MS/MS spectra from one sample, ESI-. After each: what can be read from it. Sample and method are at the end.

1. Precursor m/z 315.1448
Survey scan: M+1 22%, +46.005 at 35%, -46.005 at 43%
- Intense [above 25% of base peak]: 59.014 [C2H3O2-]
- Moderate [5-25%]: 87.009 [C3H3O3-], 97.028, 109.137, 119.010
Assignment: Best ion formula, uncertain: C15H23O7-. This scan alone may not settle the call. (p = 0.88). RT = 27.4 min Energy setting: 30.

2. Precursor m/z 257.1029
- Intense [above 25% of base peak]: 257.105 [C12H17O6- (precursor)], 87.009 [C3H3O3-], 59.014 [C2H3O2-]
Assignment: Ion formula C12H17O6-; adduct and structure open. This scan alone may not settle the call. (p = 0.96) The spectrum may be mixed. RT = 27.4 min Energy setting: 30.

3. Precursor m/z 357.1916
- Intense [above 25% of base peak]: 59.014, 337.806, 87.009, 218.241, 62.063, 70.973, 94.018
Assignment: Best ion formula, uncertain: C18H29O7-. This scan alone may not settle the call. Some main peaks are unassigned, so the spectrum may be mixed. The spectrum may be mixed. RT = 27.4 min Energy setting: 30.

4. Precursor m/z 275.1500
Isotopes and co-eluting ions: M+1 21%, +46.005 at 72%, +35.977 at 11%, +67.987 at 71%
- Intense [above 25% of base peak]: 275.151 [C13H23O6- (precursor)], 59.014 [C2H3O2-], 143.071 [C7H11O3-], 57.035 [C3H5O-], 171.791
Assignment: Best ion formula, uncertain: C13H23O6-. (p = 0.88). RT = 27.4 min Energy setting: 30.

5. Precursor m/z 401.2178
- Intense [above 25% of base peak]: 59.014 [C2H3O2-]
- Moderate [5-25%]: 236.973, 187.907, 194.005
Assignment: Best ion formula, uncertain: C20H33O8-. (p = 0.89) The spectrum may be mixed. RT = 27.4 min Energy setting: 30.

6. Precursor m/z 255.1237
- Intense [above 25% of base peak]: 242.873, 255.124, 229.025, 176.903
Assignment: Best ion formula, uncertain: C13H19O5-. This scan alone may not settle the call. The spectrum may be mixed. RT = 27.4 min Energy setting: 30.

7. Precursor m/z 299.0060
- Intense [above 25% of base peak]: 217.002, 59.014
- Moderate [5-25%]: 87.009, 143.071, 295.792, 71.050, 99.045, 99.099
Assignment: Unassigned. The spectrum may be mixed. RT = 27.4 min Energy setting: 30.

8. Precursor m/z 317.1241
- Intense [above 25% of base peak]: 59.014 [C2H3O2-], 235.975, 99.045 [C5H7O2-]
- Moderate [5-25%]: 234.977, 87.009 [C3H3O3-], 191.986, 141.017, 57.035 [C3H5O-], 101.860
Assignment: Best ion formula, uncertain: C14H21O8-. The call may need more than this one scan. (p = 0.73) The spectrum may be mixed. RT = 27.4 min Energy setting: 30.

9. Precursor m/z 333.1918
- Intense [above 25% of base peak]: 59.014 [C2H3O2-], 113.061 [C6H9O2-], 57.034 [C3H5O-], 87.009 [C3H3O3-]
Assignment: Best ion formula, uncertain: C16H29O7-. This scan alone may not settle the call. (p = 0.78) The spectrum may be mixed. RT = 27.4 min Energy setting: 30.

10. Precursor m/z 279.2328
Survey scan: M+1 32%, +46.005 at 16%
- Intense [above 25% of base peak]: 279.233 [C18H31O2- (precursor)]
- Moderate [5-25%]: 121.029, 59.014 [C2H3O2-]
- Faint [below 5%]: 61.988, 57.034 [C3H5O-], 73.029 [C3H5O2-], 97.066 [C6H9O-], 197.082, 111.045 [C6H7O2-], 87.009, 153.091 [C9H13O2-], 99.045 [C5H7O2-], 235.134, 237.009, 78.017, 90.905
Assignment: Ion formula C18H31O2-; adduct and structure open. (p = 0.98). RT = 27.4 min Energy setting: 30.

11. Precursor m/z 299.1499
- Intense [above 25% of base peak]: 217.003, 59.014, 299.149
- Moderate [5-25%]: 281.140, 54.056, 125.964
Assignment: Best ion formula, uncertain: C15H23O6-. Another ion of the same compound would help confirm this. Some main peaks are unassigned, so the spectrum may be mixed. The spectrum may be mixed. RT = 27.4 min Energy setting: 30.

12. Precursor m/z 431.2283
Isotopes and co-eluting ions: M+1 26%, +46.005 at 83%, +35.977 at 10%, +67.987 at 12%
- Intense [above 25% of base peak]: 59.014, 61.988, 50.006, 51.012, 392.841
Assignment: Best ion formula, uncertain: C21H35O9-. This scan alone may not settle the call. Some main peaks are unassigned, so the spectrum may be mixed. RT = 27.4 min Energy setting: 30.

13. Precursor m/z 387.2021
- Intense [above 25% of base peak]: 59.014 [C2H3O2-], 141.017, 87.009 [C3H3O3-], 387.204 [C19H31O8- (precursor)], 99.045 [C5H7O2-]
- Moderate [5-25%]: 315.781, 113.061 [C6H9O2-]
Assignment: Best ion formula, uncertain: C19H31O8-. (p = 0.57) The spectrum may be mixed. RT = 27.4 min Energy setting: 30.

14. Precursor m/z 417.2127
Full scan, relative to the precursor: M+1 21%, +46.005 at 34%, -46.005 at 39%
- Intense [above 25% of base peak]: 59.014 [C2H3O2-], 161.027
- Moderate [5-25%]: 275.153, 300.099
Assignment: Best ion formula, uncertain: C20H33O9-. This scan alone may not settle the call. (p = 0.88). RT = 27.4 min Energy setting: 30.

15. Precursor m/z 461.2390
- Intense [above 25% of base peak]: 59.014 [C2H3O2-], 150.110, 113.061 [C6H9O2-], 61.988
- Moderate [5-25%]: 387.850, 57.035 [C3H5O-], 179.961
Assignment: Best ion formula, uncertain: C22H37O10-. (p = 0.66) The spectrum may be mixed. RT = 27.4 min Energy setting: 30.

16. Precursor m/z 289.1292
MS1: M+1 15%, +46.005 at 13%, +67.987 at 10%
- Intense [above 25% of base peak]: 59.014 [C2H3O2-], 289.129 [C13H21O7- (precursor)], 57.917, 76.982
- Moderate [5-25%]: 87.009 [C3H3O3-]
Assignment: Ion formula C13H21O7-; adduct and structure open. This scan alone may not settle the call. (p = 0.95). RT = 27.4 min Energy setting: 30.

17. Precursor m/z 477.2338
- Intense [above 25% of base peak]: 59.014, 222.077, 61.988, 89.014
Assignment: Best ion formula, uncertain: C22H37O11-. This scan alone may not settle the call. Some main peaks are unassigned, so the spectrum may be mixed. The spectrum may be mixed. RT = 27.4 min Energy setting: 30.

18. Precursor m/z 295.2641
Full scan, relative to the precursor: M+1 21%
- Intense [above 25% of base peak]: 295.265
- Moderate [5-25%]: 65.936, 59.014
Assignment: Best ion formula, uncertain: C19H35O2-. This scan alone may not settle the call. RT = 27.4 min Energy setting: 30.

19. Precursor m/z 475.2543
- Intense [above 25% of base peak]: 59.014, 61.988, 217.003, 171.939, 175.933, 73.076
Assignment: Ion formula C23H39O10-; adduct and structure open. Another ion of the same compound would help confirm this. Some main peaks are unassigned, so the spectrum may be mixed. The spectrum may be mixed. RT = 27.4 min Energy setting: 30.

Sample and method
Organism or sample type: Caenorhabditis elegans
Acquired on: Thermo Orbitrap ID-X Tribrid
Medium: NGM plates with OP50, 51 mM NaCl
Material: whole worms (day 1 adults)
Time: day 1 adult
Genotype: osm-8(dr170) mutant
Method: negative mode lipidomics, C18
Sample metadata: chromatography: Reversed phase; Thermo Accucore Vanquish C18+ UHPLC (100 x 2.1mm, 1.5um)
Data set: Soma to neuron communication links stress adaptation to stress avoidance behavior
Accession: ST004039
